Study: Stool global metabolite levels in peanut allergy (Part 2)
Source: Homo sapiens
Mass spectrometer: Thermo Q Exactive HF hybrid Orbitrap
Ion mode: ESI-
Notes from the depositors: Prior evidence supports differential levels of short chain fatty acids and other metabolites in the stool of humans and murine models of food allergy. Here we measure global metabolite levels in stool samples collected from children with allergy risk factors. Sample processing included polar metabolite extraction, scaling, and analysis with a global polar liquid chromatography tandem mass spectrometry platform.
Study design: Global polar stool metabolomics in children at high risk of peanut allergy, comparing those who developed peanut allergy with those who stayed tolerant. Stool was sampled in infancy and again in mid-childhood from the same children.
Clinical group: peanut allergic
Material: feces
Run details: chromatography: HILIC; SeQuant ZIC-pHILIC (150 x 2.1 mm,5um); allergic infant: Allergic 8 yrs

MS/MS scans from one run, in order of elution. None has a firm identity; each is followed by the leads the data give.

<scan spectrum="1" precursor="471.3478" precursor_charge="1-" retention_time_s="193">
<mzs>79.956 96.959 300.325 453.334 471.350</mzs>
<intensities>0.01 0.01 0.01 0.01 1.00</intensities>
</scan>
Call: Tentative composition C30H47O4-.

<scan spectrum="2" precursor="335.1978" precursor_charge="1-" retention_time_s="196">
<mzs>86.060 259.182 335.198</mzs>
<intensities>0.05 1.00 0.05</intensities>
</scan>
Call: Ranked ion formulas (unconfirmed): C18H27N2O4- (score 0.77, explains 86%). Top candidate: [M-H]- of C18H28N2O4. Under C18H27N2O4-: fragment formulas: 259.182 C16H23N2O-, 86.060 C4H8NO-. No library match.

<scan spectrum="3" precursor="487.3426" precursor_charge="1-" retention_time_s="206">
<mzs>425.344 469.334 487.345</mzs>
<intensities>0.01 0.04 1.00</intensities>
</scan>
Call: Ion C30H47O5-, likely [M-H]- of C30H48O5; structure open. A better scan would help confirm this. Confidence 0.71.
Ranked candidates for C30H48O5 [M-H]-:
euscaphic acid, CC1CCC2(C(=O)O)CCC3(C)C(=CCC4C5(C)CC(O)C(O)C(C)(C)C5CCC43C)C2C1(C)O 0.44
not listed 0.56
Peak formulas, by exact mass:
425.344 C29H45O2- (loss of CH2O3)
469.334 C30H45O4- (loss of H2O)
487.345 precursor
